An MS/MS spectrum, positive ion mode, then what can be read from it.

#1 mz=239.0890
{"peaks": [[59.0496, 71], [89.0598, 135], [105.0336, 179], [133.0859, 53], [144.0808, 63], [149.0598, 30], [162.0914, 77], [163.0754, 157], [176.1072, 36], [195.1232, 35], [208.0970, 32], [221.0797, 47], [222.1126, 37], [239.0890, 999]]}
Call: Ion formula probably C10H16NaO5+. Estimated probability 0.56. It comes off at 0.9 min.
Fragment ions: 59.0496 C3H7O+; 89.0598 C4H9O2+; 105.0336 C7H5O+; 133.0859 C6H13O3+; 149.0598 C9H9O2+ loss of CH7NaO3; 163.0754 C10H11O2+ loss of H5NaO3; 221.0797 C10H14NaO4+ loss of H2O; 239.0890 precursor

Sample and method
Sample origin: Homo sapiens
MS platform: Q Exactive
Study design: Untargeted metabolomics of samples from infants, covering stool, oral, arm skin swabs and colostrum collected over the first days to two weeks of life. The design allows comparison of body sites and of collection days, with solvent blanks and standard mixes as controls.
Extract: ethanol-water (9:1)
Method: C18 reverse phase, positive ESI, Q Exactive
Material: arm skin swab
Time: day 0
